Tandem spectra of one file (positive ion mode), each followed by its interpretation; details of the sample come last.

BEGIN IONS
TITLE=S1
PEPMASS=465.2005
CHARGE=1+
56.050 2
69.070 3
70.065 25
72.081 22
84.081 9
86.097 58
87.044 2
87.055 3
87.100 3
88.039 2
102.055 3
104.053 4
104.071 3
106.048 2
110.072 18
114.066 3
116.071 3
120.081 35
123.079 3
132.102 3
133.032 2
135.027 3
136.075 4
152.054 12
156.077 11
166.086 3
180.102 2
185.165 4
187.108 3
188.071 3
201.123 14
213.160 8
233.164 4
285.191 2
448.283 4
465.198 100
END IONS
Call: Low-mass fragments fit 156.077 C6H10N3O2+, 132.102 C6H14NO2+, 120.081 C8H10N+, 114.066 C4H8N3O+, 102.055 C4H8NO2+, 86.097 C5H12N+, 84.081 C5H10N+, 72.081 C4H10N+, 70.065 C4H8N+. Often a marker: 120.081 (phenylalanine immonium), 86.097 (leucine or isoleucine immonium), 84.081 (lysine or pipecolate immonium); isomers are possible. Observed at 213 s.

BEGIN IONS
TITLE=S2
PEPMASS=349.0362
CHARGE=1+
67.055 28 C5H7+
69.070 13 C5H9+
71.049 20 C4H7O+
79.054 17 C6H7+
81.070 46 C6H9+
83.086 9 C6H11+
84.081 10 C5H10N+
85.065 9 C5H9O+
86.097 9
93.070 40 C7H9+
95.086 48 C7H11+
97.065 9 C6H9O+
97.101 11
105.070 9 C8H9+
107.085 28 C8H11+
109.101 26 C8H13+
119.086 14 C9H11+
121.101 63 C9H13+
123.116 10
125.096 9 C8H13O+
131.086 11 C10H11+
132.048 9 C5H10NOS+
133.101 13 C10H13+
135.117 45
139.112 14
142.086 100 C7H12NO2+
145.101 8
147.117 11
149.075 37
149.133 19
159.117 8
219.116 75
259.206 25
277.216 71
295.227 26
331.168 33
END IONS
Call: [M+K]+ of C12H14N4O4S, probably Sulfadimethoxine, COc1cc(NS(=O)(=O)c2ccc(N)cc2)nc(OC)n1. Class: Benzene and substituted derivatives. This ion alone may not settle the call. (p = 0.71). Observed at 214 s.

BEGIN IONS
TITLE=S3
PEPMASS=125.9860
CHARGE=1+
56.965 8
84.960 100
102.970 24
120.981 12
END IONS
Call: Probably not a sample metabolite as such: calcium adduct ion, CaC3H4NO2+. (p = 0.65). Observed at 215 s.

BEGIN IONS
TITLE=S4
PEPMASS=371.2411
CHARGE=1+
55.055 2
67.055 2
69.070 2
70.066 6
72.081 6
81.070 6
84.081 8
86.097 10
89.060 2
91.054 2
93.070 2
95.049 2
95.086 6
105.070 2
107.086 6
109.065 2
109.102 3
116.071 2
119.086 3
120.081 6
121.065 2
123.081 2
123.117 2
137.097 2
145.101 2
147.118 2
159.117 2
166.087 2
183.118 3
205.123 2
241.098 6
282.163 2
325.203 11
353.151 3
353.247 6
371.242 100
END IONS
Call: Low-mass fragments fit 166.087 C9H12NO2+, 159.117 C12H15+, 147.118 C11H15+, 145.101 C11H13+, 137.097 C9H13O+, 123.117 C9H15+, 123.081 C8H11O+, 121.065 C8H9O+, 120.081 C8H10N+, 119.086 C9H11+, 116.071 C5H10NO2+, 109.102 C8H13+, 109.065 C7H9O+, 107.086 C8H11+, 105.070 C8H9+, 95.086 C7H11+, 93.070 C7H9+, 91.054 C7H7+, 89.060 C4H9O2+, 86.097 C5H12N+, 84.081 C5H10N+, 81.070 C6H9+, 72.081 C4H10N+, 70.066 C4H8N+, 69.070 C5H9+, 67.055 C5H7+, 55.055 C4H7+. Often a marker: 120.081 (phenylalanine immonium), 91.054 (benzyl or tropylium), 86.097 (leucine or isoleucine immonium); isomers are possible. Observed at 216 s.

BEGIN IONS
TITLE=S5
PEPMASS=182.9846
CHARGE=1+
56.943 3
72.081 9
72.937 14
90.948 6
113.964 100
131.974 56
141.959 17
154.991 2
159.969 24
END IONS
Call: Reads as inorganic or metal-containing ion. (p = 0.80). Observed at 217 s.

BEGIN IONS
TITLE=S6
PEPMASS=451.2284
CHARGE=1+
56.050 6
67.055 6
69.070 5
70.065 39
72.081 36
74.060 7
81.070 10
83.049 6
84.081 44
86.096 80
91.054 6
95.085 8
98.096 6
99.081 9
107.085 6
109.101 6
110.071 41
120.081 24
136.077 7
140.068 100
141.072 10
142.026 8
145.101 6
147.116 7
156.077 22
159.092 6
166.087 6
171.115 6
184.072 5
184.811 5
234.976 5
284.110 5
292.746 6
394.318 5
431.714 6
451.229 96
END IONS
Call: Low-mass fragments fit 159.092 C10H11N2+, 156.077 C6H10N3O2+, 147.116 C11H15+, 145.101 C11H13+, 136.077 C8H10NO+, 120.081 C8H10N+, 110.071 C5H8N3+, 109.101 C8H13+, 107.085 C8H11+, 99.081 C6H11O+, 98.096 C6H12N+, 95.085 C7H11+, 91.054 C7H7+, 86.096 C5H12N+, 84.081 C5H10N+, 83.049 C5H7O+, 81.070 C6H9+, 74.060 C3H8NO+, 72.081 C4H10N+, 70.065 C4H8N+, 67.055 C5H7+, 56.050 C3H6N+. Often a marker: 120.081 (phenylalanine immonium), 110.071 (histidine immonium), 84.081 (lysine or pipecolate immonium); isomers are possible. Observed at 217 s.

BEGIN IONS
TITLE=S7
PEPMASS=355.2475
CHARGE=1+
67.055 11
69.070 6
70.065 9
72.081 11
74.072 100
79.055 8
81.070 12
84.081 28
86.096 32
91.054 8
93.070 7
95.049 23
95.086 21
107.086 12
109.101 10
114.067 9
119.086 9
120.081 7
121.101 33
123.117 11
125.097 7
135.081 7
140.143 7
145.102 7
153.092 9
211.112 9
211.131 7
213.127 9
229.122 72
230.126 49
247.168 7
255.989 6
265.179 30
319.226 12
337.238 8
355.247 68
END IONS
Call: Mass differences fit 2 H2O to 319.226. Low-mass fragments fit 153.092 C9H13O2+, 145.102 C11H13+, 140.143 C9H18N+, 135.081 C9H11O+, 125.097 C8H13O+, 123.117 C9H15+, 121.101 C9H13+, 120.081 C8H10N+, 119.086 C9H11+, 109.101 C8H13+, 107.086 C8H11+, 95.086 C7H11+, 93.070 C7H9+, 91.054 C7H7+, 86.096 C5H12N+, 84.081 C5H10N+, 81.070 C6H9+, 79.055 C6H7+, 74.072 C2H8N3+, 72.081 C4H10N+, 70.065 C4H8N+, 69.070 C5H9+, 67.055 C5H7+. Often a marker: 86.096 (leucine or isoleucine immonium), 84.081 (lysine or pipecolate immonium); isomers are possible. Observed at 218 s.

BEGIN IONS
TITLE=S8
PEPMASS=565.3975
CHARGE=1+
56.050 4 C3H6N+
69.070 2
70.065 31 C4H8N+
72.081 21 C4H10N+
74.060 2
84.044 4 C4H6NO+
84.081 11 C5H10N+
86.097 64 C5H12N+
87.100 3
104.053 2
107.049 2
110.071 9 C5H8N3+
112.087 4 C5H10N3+
115.087 3 C5H11N2O+
116.071 9 C5H10NO2+
120.081 13 C8H10N+
121.065 2
123.045 2
129.102 2
132.081 2
132.102 2
136.076 2
147.080 2
149.060 12 C9H9O2+
158.093 19 C6H12N3O2+
161.132 2
163.040 9 C9H7O3+
167.071 2
168.217 2
175.118 19 C6H15N4O2+
201.125 3
215.139 3 C10H19N2O3+
342.332 2
387.970 2
447.341 2
565.397 100 precursor
END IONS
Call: Tentatively Arg-CA, CC(CCC(=O)NC(CCCNC(=N)N)C(=O)O)C1CCC2C3C(O)CC4CC(O)CCC4(C)C3CC(O)C12C or a related isomer (C30H52N4O6, [M+H]+). Class: Steroids and steroid derivatives. (p = 0.62). Observed at 218 s.

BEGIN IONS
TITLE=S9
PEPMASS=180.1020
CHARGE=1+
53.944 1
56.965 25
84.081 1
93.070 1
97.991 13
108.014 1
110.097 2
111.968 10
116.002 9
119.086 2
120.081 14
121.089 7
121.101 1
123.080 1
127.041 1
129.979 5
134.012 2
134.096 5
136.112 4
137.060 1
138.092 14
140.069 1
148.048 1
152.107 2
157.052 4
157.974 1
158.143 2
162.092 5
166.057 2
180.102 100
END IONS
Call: Ion formula C10H14NO2+; adduct and structure open. Observed at 218 s.

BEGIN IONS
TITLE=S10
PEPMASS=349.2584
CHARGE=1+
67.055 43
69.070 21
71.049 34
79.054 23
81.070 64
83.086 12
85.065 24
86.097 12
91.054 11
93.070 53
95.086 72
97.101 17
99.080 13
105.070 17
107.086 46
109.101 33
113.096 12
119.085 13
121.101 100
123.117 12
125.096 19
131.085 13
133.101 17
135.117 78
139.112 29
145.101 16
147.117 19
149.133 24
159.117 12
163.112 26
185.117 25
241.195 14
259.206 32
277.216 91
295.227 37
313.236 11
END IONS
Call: Mass differences fit 3 H2O to 295.227. Low-mass fragments fit 149.133 C11H17+, 147.117 C11H15+, 145.101 C11H13+, 135.117 C10H15+, 133.101 C10H13+, 131.085 C10H11+, 125.096 C8H13O+, 123.117 C9H15+, 121.101 C9H13+, 119.085 C9H11+, 113.096 C7H13O+, 109.101 C8H13+, 107.086 C8H11+, 105.070 C8H9+, 97.101 C7H13+, 95.086 C7H11+, 93.070 C7H9+, 91.054 C7H7+, 86.097 C5H12N+, 85.065 C5H9O+, 83.086 C6H11+, 81.070 C6H9+, 79.054 C6H7+, 71.049 C4H7O+, 69.070 C5H9+, 67.055 C5H7+. Observed at 218 s.

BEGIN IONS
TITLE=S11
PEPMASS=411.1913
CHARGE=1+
72.081 3
89.107 4 C4H13N2+
145.028 22 C9H5O2+
147.044 37 C9H7O2+ coumaroyl acylium
177.055 100 C10H9O3+ feruloyl acylium
178.058 5
218.118 6 C13H16NO2+
235.144 25 C13H19N2O2+
248.128 3
265.154 20 C14H21N2O3+
411.190 2 precursor
END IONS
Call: [M+H]+ of C23H26N2O5, probably COc1cc(C=CC(=O)NCCCCNC(=O)C=Cc2ccc(O)cc2)ccc1O. Class: Cinnamic acids and derivatives. (p = 0.72). Observed at 220 s.
Chance of each structure for C23H26N2O5 [M+H]+: COc1cc(C=CC(=O)NCCCCNC(=O)C=Cc2ccc(O)cc2)ccc1O 0.72 | Coumaroyl feruloylputrescine, COc1cc(C=CC(=O)N(CCCCN)C(=O)C=Cc2ccc(O)cc2)ccc1O 0.04 | other 0.24

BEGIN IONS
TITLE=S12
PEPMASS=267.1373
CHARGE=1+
93.070 2
95.086 2
107.049 80 C7H7O+
121.065 6 C8H9O+
133.065 30 C9H9O+
135.080 3
147.081 19 C10H11O+
148.076 6
159.080 13 C11H11O+
173.096 2
176.107 11
192.138 10
216.139 9
222.112 10
225.073 6
234.149 100
240.160 3
END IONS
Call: Best ion formula, uncertain: C18H19O2+. (p = 0.70). Observed at 220 s.

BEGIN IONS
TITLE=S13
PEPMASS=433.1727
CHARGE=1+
70.065 1 C4H8N+
84.081 1 C5H10N+
86.097 3 C5H12N+
120.080 1 C8H10N+
415.211 1
418.149 1 C22H23N2NaO5+•
433.172 100 precursor
END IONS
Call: [M+Na]+ of C23H26N2O5; best candidate, uncertain: COc1cc(C=CC(=O)NCCCCNC(=O)C=Cc2ccc(O)cc2)ccc1O. Class: Cinnamic acids and derivatives. This ion alone may not settle the call. (p = 0.66). Observed at 221 s.

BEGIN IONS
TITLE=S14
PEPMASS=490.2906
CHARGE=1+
53.967 3
56.050 3
66.068 3
70.065 33 C4H8N+
72.081 26 C4H10N+
81.070 8 C6H9+
84.081 20 C5H10N+
85.028 3
86.097 97 C5H12N+
87.100 7
95.061 5 C5H7N2+
98.096 4
104.053 6
107.049 4
107.086 5 C8H11+
109.101 4 C8H13+
110.071 93 C5H8N3+
114.066 5 C4H8N3O+
116.070 5 C5H10NO2+
120.081 40 C8H10N+
121.101 6 C9H13+
133.101 4
136.076 5 C8H10NO+
145.100 4
156.077 100 C6H10N3O2+
159.092 5 C10H11N2+
166.087 6 C9H12NO2+
185.164 6 C10H21N2O+
189.164 4
213.162 4
217.136 6
233.164 4 C14H21N2O+
279.168 5
472.283 7
490.294 86 precursor
END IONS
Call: Best ion formula, uncertain: C26H40N3O6+. The call may need more than this one scan. (p = 0.70). Observed at 221 s.

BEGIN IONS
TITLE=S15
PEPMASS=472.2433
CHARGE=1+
70.066 3
72.081 2
86.097 18 C5H12N+
120.081 2
124.076 5 C7H10NO+
166.087 3
168.066 5 C8H10NO3+
180.102 100 C10H14NO2+
181.106 5
199.181 7 C11H23N2O+
227.176 3
245.186 2
303.170 25 C17H23N2O3+
347.161 27 C18H23N2O5+
348.165 2
472.246 2 precursor
END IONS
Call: Best ion formula, uncertain: C25H34N3O6+. This ion alone may not settle the call. (p = 0.76). Observed at 225 s.
